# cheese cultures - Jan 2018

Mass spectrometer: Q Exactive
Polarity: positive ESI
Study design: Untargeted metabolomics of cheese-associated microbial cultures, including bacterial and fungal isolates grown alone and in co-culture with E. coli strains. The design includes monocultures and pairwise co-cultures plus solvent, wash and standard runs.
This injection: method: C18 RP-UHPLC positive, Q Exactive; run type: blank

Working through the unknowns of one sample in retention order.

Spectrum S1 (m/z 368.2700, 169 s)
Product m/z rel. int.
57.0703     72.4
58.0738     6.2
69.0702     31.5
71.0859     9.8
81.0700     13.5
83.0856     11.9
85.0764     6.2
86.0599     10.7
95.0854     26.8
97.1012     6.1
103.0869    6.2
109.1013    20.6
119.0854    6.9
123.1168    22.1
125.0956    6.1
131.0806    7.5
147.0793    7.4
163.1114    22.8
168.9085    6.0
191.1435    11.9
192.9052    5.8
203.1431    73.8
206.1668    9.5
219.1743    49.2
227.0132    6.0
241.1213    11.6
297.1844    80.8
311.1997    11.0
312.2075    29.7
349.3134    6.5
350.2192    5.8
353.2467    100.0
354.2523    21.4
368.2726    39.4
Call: Tentative formulas, best first: C23H34N3O+ (score 0.36, explains 100%). Neutral losses: C4H8 to 312.2075.

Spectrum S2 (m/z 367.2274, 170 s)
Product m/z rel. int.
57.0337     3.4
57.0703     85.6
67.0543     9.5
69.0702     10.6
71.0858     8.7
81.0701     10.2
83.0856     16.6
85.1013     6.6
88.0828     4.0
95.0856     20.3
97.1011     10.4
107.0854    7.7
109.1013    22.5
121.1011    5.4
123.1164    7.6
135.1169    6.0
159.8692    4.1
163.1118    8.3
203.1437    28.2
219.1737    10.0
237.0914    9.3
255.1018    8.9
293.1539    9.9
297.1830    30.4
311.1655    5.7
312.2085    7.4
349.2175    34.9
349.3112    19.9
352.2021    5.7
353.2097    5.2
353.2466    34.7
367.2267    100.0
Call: Neutral losses: H2O to 349.2175.

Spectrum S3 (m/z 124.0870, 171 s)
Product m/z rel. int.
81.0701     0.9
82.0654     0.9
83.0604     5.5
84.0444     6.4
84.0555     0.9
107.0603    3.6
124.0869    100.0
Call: The ion is C6H10N3+. Likely class: Diazines.
Annotated peaks: 124.0869 = C6H10N3+ (precursor); 107.0603 = C6H7N2+ (NH3 lost); 84.0555 = C3H6N3+ (C3H4 lost); 83.0604 = C4H7N2+ (C2H3N lost); 82.0654 = C5H8N+ (CH2N2 lost)

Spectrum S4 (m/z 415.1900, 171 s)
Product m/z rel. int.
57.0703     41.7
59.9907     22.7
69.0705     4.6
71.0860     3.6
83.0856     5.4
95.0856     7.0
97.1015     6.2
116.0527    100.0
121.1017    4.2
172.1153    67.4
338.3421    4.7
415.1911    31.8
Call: Tentative formulas, best first: C19H31N2O6S+ (score 0.26, explains 95%).

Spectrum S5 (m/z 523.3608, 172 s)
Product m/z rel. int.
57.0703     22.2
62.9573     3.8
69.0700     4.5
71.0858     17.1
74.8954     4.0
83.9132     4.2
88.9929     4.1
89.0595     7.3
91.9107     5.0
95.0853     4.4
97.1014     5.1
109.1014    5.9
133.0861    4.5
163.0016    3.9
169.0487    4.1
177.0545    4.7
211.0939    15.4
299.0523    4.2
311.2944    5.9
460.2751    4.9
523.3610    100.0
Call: Tentative formulas, best first: C28H52NaO7+ (score 0.14, explains 71%).

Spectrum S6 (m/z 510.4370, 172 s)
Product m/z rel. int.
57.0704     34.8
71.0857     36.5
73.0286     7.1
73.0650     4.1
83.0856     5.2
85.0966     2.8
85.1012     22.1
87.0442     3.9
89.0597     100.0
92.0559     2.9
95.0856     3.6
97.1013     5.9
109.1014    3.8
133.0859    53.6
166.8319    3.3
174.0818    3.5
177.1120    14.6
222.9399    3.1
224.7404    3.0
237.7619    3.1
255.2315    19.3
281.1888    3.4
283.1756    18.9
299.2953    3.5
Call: [M+NH4]+ of C27H56O7; a weak lead is CCCCCCCCCCCCCCCOCCOCCOCCOCCOCCOCCO or something close to it. Likely class: Organooxygen compounds.
Annotated peaks: 283.1756 = C12H27O7+; 255.2315 = C16H31O2+; 97.1013 = C7H13+; 85.1012 = C6H13+; 83.0856 = C6H11+; 73.0650 = C4H9O+; 73.0286 = C3H5O2+; 71.0857 = C5H11+; 57.0704 = C4H9+
Ranked candidates for C27H56O7 [M+NH4]+: CCCCCCCCCCCCCCCOCCOCCOCCOCCOCCOCCO: 0.63; not listed: 0.37

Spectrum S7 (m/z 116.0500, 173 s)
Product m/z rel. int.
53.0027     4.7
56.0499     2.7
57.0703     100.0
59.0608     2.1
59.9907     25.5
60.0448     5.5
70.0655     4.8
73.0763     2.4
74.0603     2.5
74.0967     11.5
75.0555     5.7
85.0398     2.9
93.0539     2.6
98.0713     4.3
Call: Not annotated.

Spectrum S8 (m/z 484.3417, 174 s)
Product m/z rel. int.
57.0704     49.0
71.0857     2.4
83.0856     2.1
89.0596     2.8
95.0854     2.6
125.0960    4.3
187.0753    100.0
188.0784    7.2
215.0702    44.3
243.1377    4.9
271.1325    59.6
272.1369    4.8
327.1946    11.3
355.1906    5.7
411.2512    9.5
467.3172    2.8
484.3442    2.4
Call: Tentative formulas, best first: C30H46NO4+ (score 0.86, explains 88%). Assuming C30H46NO4+: assigned ions: 411.2512 C26H35O4+, 355.1906 C22H27O4+, 327.1946 C21H27O3+, 271.1325 C17H19O3+, 243.1377 C16H19O2+, 215.0702 C13H11O3+, 187.0753 C12H11O2+, 125.0960 C8H13O+, 57.0704 C4H9+.

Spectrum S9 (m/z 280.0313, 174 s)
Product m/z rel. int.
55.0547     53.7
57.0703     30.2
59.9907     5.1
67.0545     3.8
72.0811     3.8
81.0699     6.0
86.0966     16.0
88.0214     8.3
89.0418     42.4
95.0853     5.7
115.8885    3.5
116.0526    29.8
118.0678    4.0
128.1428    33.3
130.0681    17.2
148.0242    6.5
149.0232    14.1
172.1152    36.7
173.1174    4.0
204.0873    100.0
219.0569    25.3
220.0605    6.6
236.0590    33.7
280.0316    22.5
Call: Tentative formulas, best first: C9H14NO5S2+ (score 0.14, explains 81%).

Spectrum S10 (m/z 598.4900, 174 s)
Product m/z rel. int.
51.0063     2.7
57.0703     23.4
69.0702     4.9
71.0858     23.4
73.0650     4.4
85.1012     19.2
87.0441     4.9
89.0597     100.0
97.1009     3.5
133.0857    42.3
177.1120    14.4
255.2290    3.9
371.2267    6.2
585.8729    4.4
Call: [M+NH4]+ of C31H64O9; a weak lead is CCCCCCCCCCCCCCCOCCOCCOCCOCCOCCOCCOCCOCCO or something close to it. Likely class: Organooxygen compounds.
Annotated peaks: 371.2267 = C16H35O9+; 87.0441 = C4H7O2+; 85.1012 = C6H13+; 73.0650 = C4H9O+; 71.0858 = C5H11+; 69.0702 = C5H9+; 57.0703 = C4H9+
Ranked candidates for C31H64O9 [M+NH4]+: CCCCCCCCCCCCCCCOCCOCCOCCOCCOCCOCCOCCOCCO: 0.64; not listed: 0.36

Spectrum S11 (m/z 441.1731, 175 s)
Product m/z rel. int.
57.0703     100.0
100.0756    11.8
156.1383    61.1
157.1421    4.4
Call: Tentative composition C19H30NaO10+. The call may need more than this one scan.
Annotated peaks: 57.0703 = C4H9+

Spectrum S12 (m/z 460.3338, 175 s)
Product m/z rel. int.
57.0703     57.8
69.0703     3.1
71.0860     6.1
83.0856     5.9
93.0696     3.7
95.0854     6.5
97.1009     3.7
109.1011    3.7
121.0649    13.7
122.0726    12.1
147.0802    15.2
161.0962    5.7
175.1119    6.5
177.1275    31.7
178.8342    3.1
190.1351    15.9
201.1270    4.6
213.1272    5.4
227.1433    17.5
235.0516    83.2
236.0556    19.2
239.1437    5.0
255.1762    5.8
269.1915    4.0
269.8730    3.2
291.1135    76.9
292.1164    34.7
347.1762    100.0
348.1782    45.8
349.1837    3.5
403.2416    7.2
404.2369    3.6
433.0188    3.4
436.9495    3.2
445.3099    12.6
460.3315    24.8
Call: Not annotated.

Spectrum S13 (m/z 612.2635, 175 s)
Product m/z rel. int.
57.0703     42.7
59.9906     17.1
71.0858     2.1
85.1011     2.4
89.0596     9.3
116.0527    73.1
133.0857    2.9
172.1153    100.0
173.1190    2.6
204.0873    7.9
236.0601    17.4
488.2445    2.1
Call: No confident match or formula.

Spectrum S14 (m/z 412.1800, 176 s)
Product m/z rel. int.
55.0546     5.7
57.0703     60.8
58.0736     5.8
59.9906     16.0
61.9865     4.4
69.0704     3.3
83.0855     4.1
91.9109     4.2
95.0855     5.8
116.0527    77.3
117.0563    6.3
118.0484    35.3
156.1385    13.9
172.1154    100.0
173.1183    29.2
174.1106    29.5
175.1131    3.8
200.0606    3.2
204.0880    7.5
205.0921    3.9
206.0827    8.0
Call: Unassigned.

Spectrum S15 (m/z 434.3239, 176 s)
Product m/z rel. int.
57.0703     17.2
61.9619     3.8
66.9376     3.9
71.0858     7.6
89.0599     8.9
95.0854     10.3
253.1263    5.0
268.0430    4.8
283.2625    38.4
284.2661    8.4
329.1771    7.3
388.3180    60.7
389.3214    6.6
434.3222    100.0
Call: Tentative formulas, best first: C24H45NNaO4+ (score 0.12, explains 62%). Neutral losses: CH2O2 to 388.3180.

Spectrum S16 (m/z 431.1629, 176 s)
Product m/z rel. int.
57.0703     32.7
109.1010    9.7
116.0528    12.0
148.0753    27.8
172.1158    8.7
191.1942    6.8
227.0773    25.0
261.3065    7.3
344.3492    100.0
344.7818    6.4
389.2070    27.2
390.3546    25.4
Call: No confident match or formula.
